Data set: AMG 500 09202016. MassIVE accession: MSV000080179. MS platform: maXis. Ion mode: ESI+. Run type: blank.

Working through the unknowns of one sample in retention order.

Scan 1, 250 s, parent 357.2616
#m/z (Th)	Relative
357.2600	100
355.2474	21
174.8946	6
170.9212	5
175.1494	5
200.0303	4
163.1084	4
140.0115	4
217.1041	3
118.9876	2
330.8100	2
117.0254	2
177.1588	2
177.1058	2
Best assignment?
Best ion formula, uncertain: C18H38NaO5+. Another ion of the same compound would help confirm this.

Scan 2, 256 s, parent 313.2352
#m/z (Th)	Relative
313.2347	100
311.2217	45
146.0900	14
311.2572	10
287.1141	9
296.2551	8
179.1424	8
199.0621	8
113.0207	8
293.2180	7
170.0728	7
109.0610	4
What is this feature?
Best ion formula, uncertain: C18H33O4+. A better scan would help confirm this.

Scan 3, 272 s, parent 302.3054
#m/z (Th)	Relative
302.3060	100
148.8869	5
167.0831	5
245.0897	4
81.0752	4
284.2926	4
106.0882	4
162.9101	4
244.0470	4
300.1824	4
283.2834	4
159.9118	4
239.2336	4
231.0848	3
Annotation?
Composition C18H40NO2+; not identified further.

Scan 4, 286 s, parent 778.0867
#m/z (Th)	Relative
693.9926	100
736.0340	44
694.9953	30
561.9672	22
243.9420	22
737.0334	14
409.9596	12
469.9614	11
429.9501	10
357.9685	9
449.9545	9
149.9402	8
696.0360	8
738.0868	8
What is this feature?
No confident match or formula.

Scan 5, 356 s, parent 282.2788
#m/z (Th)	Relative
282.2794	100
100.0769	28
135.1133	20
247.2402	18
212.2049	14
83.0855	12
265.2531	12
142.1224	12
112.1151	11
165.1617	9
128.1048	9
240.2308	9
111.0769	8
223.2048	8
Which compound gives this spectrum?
Composition C18H36NO+; not identified further.

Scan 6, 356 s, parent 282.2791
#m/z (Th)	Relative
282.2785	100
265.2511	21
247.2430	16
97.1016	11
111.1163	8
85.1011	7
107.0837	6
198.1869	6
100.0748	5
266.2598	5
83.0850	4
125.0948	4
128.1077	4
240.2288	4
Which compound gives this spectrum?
A weak lead: FA 18:1 amide, C18H35NO, [M+H]+. Estimated probability 0.50.
Assigned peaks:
  282.2785 precursor
  265.2511 C18H33O+ (loss of NH3)
  247.2430 C18H31+ (loss of H2O + NH3)
  128.1077 C7H14NO+ (loss of C11H22)
  111.1163 C8H15+ (loss of C10H21NO)
  100.0748 C5H10NO+ (loss of C13H26)
  97.1016 C7H13+ (loss of C11H23NO)
  85.1011 C6H13+ (loss of C12H23NO)
  83.0850 C6H11+ (loss of C12H25NO)

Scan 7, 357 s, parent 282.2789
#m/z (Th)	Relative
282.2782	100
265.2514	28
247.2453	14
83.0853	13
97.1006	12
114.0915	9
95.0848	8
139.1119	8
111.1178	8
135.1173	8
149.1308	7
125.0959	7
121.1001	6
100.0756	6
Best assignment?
A weak lead: FA 18:1 amide, C18H35NO, [M+H]+. Estimated probability 0.51.
Assigned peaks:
  282.2782 precursor
  265.2514 C18H33O+ (loss of NH3)
  139.1119 C9H15O+ (loss of C9H21N)
  135.1173 C10H15+ (loss of C8H21NO)
  125.0959 C8H13O+ (loss of C10H23N)
  121.1001 C9H13+ (loss of C9H23NO)
  114.0915 C6H12NO+ (loss of C12H24)
  100.0756 C5H10NO+ (loss of C13H26)
  97.1006 C7H13+ (loss of C11H23NO)
  95.0848 C7H11+ (loss of C11H25NO)
  83.0853 C6H11+ (loss of C12H25NO)

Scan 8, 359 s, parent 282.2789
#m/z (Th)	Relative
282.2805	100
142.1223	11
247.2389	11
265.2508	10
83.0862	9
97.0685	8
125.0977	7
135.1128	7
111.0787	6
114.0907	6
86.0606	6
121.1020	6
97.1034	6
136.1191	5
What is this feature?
Neutral losses: NH3 to 265.2508.

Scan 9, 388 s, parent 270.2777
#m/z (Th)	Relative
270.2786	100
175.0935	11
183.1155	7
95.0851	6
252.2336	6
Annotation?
Best ion formula, uncertain: C17H36NO+. A better scan would help confirm this.

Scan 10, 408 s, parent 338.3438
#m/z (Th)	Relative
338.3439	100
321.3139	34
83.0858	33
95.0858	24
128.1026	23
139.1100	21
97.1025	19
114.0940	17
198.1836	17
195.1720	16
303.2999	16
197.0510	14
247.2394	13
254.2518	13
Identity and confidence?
Tentative formulas, best first: C22H44NO+ (29% of fragment height).

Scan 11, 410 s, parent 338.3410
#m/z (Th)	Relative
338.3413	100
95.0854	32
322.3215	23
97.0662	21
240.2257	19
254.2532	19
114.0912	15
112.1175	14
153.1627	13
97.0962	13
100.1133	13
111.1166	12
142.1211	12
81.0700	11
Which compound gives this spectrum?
Ion C22H44NO+, likely [M+H]+ of C22H43NO; structure open.

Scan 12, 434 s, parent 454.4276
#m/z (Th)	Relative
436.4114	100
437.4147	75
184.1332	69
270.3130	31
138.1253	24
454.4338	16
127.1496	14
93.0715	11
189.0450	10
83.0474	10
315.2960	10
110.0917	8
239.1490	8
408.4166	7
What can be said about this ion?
Best ion formula, uncertain: C28H56NO3+. A better scan would help confirm this.

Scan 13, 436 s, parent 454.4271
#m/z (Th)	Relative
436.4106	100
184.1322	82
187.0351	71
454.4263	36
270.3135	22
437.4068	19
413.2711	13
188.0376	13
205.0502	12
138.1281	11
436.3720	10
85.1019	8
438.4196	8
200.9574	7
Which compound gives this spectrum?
Best ion formula, uncertain: C28H56NO3+.

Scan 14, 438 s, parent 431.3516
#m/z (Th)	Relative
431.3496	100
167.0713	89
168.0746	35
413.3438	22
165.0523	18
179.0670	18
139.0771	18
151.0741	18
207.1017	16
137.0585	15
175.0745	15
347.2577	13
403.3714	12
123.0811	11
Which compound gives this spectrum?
Composition C28H47O3+; not identified further.

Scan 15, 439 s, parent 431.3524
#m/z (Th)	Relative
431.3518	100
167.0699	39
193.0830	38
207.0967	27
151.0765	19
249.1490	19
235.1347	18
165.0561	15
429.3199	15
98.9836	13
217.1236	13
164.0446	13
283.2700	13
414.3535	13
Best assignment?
Best ion formula, uncertain: C28H47O3+.

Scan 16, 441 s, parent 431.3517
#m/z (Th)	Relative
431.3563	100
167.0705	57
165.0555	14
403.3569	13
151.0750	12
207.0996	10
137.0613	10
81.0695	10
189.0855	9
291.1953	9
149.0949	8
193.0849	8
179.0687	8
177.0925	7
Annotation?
Tentative formulas, best first: C28H47O3+ (54% of fragment height). Assuming C28H47O3+: assigned ions: 403.3569 C27H47O2+, 291.1953 C18H27O3+, 193.0849 C11H13O3+, 167.0705 C9H11O3+, 151.0750 C9H11O2+, 149.0949 C10H13O+, 81.0695 C6H9+. Neutral losses: CO to 403.3569.

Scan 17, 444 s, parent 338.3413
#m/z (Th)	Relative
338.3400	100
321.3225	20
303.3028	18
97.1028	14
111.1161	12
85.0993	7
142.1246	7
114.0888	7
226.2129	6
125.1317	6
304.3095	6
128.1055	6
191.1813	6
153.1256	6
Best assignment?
Composition C22H44NO+; not identified further. A better scan would help confirm this.

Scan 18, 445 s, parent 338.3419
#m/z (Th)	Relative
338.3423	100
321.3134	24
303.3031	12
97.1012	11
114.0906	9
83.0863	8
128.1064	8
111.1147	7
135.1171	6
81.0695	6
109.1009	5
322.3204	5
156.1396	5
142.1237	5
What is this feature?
A weak lead: FA 22:1 amide, C22H43NO, [M+H]+. Estimated probability 0.50.
Assigned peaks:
  338.3423 precursor
  321.3134 C22H41O+ (loss of NH3)
  303.3031 C22H39+ (loss of H2O + NH3)
  135.1171 C10H15+
  128.1064 C7H14NO+
  114.0906 C6H12NO+
  109.1009 C8H13+
  97.1012 C7H13+
  83.0863 C6H11+
  81.0695 C6H9+

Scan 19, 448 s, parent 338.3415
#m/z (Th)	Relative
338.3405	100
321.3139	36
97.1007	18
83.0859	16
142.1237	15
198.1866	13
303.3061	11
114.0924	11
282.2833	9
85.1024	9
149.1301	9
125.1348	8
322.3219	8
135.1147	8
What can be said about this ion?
Composition C22H44NO+; not identified further. A better scan would help confirm this.

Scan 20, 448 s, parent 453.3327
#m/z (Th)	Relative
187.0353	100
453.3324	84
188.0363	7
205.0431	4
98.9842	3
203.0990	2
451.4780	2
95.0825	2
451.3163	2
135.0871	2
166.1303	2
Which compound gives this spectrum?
Best ion formula, uncertain: C28H46NaO3+. Estimated probability 0.58.
Assigned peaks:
  453.3324 precursor
  187.0353 C9H8NaO3+
Structure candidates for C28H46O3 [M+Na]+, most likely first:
  Cc1c(O)cc2c(c1C=O)OC(C)(CCCC(C)CCCC(C)CCCC(C)C)CC2: 11%
  Cc1cc(O)c(C=O)c2c1OC(C)(CCCC(C)CCCC(C)CCCC(C)C)CC2: 10%
  CC(=O)c1c(O)ccc2c1OC(C)(CCCC(C)CCCC(C)CCCC(C)C)CC2: 6%
  CC(=O)c1cc2c(cc1O)OC(C)(CCCC(C)CCCC(C)CCCC(C)C)CC2: 4%
  other: 69%

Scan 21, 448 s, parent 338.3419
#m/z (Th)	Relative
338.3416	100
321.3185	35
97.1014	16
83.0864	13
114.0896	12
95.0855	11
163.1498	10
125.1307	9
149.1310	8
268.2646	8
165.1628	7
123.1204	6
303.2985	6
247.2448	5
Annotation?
Composition C22H44NO+; not identified further.

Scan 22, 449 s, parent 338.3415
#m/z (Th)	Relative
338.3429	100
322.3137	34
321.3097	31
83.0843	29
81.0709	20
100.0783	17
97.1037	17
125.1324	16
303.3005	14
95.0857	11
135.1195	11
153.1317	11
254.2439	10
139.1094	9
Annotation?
Composition C22H44NO+; not identified further.

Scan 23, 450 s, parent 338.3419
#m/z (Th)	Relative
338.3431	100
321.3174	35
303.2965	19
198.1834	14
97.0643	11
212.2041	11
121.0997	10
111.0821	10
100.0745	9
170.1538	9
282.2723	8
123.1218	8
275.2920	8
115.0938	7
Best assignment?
Composition C22H44NO+; not identified further. A better scan would help confirm this.

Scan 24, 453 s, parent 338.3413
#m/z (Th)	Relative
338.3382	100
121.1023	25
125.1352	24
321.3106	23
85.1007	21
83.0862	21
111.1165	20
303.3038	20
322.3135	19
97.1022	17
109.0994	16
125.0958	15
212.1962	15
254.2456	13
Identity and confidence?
Neutral losses: H2O + NH3 to 303.3038.

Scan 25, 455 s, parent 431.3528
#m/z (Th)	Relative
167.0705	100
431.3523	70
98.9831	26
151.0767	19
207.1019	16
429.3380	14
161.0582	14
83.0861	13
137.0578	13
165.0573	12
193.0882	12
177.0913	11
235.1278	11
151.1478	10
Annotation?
Best ion formula, uncertain: C28H47O3+. A better scan would help confirm this. Estimated probability 0.82.
Assigned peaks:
  431.3523 precursor
  207.1019 C12H15O3+
  177.0913 C11H13O2+
  167.0705 C9H11O3+
  151.1478 C11H19+
  83.0861 C6H11+

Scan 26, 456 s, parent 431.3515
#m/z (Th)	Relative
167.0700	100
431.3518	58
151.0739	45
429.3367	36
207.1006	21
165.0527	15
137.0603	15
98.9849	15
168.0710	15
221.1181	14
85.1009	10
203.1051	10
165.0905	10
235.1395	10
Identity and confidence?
Best ion formula, uncertain: C28H47O3+. Estimated probability 0.84.
Assigned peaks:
  431.3518 precursor
  221.1181 C13H17O3+
  207.1006 C12H15O3+
  203.1051 C13H15O2+
  167.0700 C9H11O3+
  165.0905 C10H13O2+
  137.0603 C8H9O2+
  85.1009 C6H13+

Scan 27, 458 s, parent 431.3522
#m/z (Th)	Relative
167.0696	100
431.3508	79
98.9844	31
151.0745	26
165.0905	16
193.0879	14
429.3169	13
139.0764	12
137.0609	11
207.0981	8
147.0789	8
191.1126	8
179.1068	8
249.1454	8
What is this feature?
Best ion formula, uncertain: C28H47O3+. Estimated probability 0.84.
Assigned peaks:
  431.3508 precursor
  179.1068 C11H15O2+
  167.0696 C9H11O3+
  165.0905 C10H13O2+
  151.0745 C9H11O2+

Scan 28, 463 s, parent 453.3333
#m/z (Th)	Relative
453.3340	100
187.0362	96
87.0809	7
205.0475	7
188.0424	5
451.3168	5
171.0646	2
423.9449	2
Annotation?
Best ion formula, uncertain: C28H46NaO3+. Estimated probability 0.58.
Assigned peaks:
  453.3340 precursor
  187.0362 C9H8NaO3+
  87.0809 C5H11O+
Structure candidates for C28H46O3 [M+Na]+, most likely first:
  Cc1c(O)cc2c(c1C=O)OC(C)(CCCC(C)CCCC(C)CCCC(C)C)CC2: 11%
  Cc1cc(O)c(C=O)c2c1OC(C)(CCCC(C)CCCC(C)CCCC(C)C)CC2: 10%
  CC(=O)c1c(O)ccc2c1OC(C)(CCCC(C)CCCC(C)CCCC(C)C)CC2: 6%
  CC(=O)c1cc2c(cc1O)OC(C)(CCCC(C)CCCC(C)CCCC(C)C)CC2: 4%
  other: 69%

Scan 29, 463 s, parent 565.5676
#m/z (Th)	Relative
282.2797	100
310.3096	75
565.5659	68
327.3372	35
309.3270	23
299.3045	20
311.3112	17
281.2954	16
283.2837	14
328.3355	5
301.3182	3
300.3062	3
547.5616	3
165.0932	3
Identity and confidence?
[M+H]+ of C36H72N2O2; probably N-[2-(hexadecanoylamino)ethyl]octadecanamide, CCCCCCCCCCCCCCCCCC(=O)NCCNC(=O)CCCCCCCCCCCCCCC or a near isomer. Estimated probability 0.72.
Assigned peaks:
  565.5659 precursor
  327.3372 C20H43N2O+
  310.3096 C20H40NO+
  309.3270 C20H41N2+
  299.3045 C18H39N2O+
  282.2797 C18H36NO+
  281.2954 C18H37N2+
Structure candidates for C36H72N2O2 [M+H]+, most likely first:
  N-[2-(hexadecanoylamino)ethyl]octadecanamide, CCCCCCCCCCCCCCCCCC(=O)NCCNC(=O)CCCCCCCCCCCCCCC: 72%
  other: 28%
